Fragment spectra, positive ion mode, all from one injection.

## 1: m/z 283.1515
strong (>30%): 207.0997 [C8H11N6O+] 177.0876 [C7H9N6+]
medium (5-30%): 267.1893 99.1140 169.9087 215.0499 263.1768 141.0897 155.9758 281.1693 197.1879 168.9140 241.9927 136.1224 268.8906 183.1200 265.1819 178.0885 247.2336 133.0650 135.1165
weak (<5%): 193.1830 207.1358 [C9H15N6+] 266.2153
Assignment: Best ion formula, uncertain: C11H19N6O3+. Possibly formed in the source. Estimated probability 0.62. It comes off at 3.9 min.

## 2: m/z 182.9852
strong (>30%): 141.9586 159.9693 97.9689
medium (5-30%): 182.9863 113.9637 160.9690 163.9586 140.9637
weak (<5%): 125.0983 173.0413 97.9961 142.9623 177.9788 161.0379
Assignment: Likely inorganic or metal-containing ion. Estimated probability 0.80. It comes off at 4.2 min.

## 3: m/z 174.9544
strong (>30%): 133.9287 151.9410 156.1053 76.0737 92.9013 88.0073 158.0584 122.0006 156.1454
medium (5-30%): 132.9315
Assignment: Likely inorganic or metal-containing ion. This scan alone may not settle the call. Estimated probability 0.78. It comes off at 4.1 min.

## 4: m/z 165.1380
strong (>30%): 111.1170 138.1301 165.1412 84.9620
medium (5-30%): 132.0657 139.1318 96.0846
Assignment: Low-mass fragments fit 111.1170 C8H15+. It comes off at 4.2 min.

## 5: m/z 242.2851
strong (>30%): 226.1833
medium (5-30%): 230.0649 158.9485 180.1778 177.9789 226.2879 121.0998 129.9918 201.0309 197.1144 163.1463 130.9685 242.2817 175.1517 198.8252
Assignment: Best ion formula, uncertain: C16H36N+. Much of the strong signal is not assigned to this ion. It comes off at 4.1 min.

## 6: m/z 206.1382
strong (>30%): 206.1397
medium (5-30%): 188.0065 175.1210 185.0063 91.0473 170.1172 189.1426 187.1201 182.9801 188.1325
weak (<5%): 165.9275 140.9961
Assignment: Ion formula C9H20NO4+; adduct and structure open. This scan alone may not settle the call. It comes off at 4.1 min.

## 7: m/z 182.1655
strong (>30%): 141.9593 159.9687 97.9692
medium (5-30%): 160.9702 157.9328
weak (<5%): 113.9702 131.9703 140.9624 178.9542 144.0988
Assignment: Best ion formula, uncertain: C10H20N3+. This ion alone may not settle the call. Much of the strong signal is not assigned to this ion. It comes off at 4.1 min.

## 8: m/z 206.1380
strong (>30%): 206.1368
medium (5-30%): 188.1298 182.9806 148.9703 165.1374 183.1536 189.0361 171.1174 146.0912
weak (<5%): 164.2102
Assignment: Low-mass fragments fit 146.0912 C5H12N3O2+. It comes off at 4.2 min.

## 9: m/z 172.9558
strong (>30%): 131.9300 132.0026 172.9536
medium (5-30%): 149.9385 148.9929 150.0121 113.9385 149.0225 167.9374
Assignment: Likely inorganic or metal-containing ion. Estimated probability 0.80. It comes off at 4.0 min.

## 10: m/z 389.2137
strong (>30%): 177.0881 283.1497 [C11H19N6O3+] 207.0987
medium (5-30%): 178.0895 359.2029 [C14H27N6O5+] 329.1948 208.1009 284.1562 [C8H22N5O6+] 253.1351
weak (<5%): 313.1722 342.2482 222.1138 325.7615
Assignment: Ion C15H29N6O6+, likely [M+H]+ of C15H28N6O6; structure open. Estimated probability 0.85. It comes off at 4.0 min.
Chance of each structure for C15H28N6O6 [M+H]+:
COCN(COC)c1nc(N(COC)COC)nc(N2COC(C)OC2)n1, p=10%
COCN(COC)c1nc(N(COC)COC)nc(N(COC)C(C)=O)n1 (in silico), p=3%
other, p=87%

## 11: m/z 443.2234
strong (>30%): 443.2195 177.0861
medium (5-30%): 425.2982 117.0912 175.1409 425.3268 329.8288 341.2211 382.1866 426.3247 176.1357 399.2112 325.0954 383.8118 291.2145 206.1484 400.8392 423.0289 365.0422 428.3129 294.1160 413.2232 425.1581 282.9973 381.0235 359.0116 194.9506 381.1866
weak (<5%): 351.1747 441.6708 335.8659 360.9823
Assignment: Ion formula C16H32N6NaO7+; adduct and structure open. This scan alone may not settle the call. It comes off at 4.1 min.

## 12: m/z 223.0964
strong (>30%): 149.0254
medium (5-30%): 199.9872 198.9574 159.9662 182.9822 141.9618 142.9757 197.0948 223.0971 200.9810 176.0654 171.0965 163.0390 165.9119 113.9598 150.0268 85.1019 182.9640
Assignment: Ion C12H15O4+, likely [M+H]+ of C12H14O4; structure open. Much of the strong signal is not assigned to this ion. It comes off at 4.2 min.

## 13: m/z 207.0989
strong (>30%): 177.0890 [C9H14NaO2+] 207.1006 [precursor]
medium (5-30%): 155.0319 156.9735 171.1218 184.9677
Assignment: Best ion formula, uncertain: C10H16NaO3+. Estimated probability 0.53. It comes off at 3.9 min.

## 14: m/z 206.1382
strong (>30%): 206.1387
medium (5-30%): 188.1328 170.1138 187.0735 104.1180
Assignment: Best ion formula, uncertain: C9H20NO4+. It comes off at 4.0 min.

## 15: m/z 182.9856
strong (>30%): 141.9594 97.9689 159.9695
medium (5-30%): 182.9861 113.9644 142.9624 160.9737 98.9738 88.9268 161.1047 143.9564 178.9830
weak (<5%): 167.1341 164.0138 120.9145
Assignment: Likely inorganic or metal-containing ion. Estimated probability 0.80. It comes off at 4.2 min.

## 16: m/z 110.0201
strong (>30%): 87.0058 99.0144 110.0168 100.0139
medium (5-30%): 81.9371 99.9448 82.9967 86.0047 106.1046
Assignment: Reads as magnesium adduct ion (MgC2H7O2Na+). This scan alone may not settle the call. Estimated probability 0.80. It comes off at 4.2 min.

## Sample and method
Sample origin: Homo sapiens
Mass spectrometer: maXis
Dentition stage: Mixed
Extract: methanol-water (4:1)
Material: saliva
Clinical group: severe dental caries
Method: C18 reverse phase, ESI positive, maXis
Data set: Children Saliva
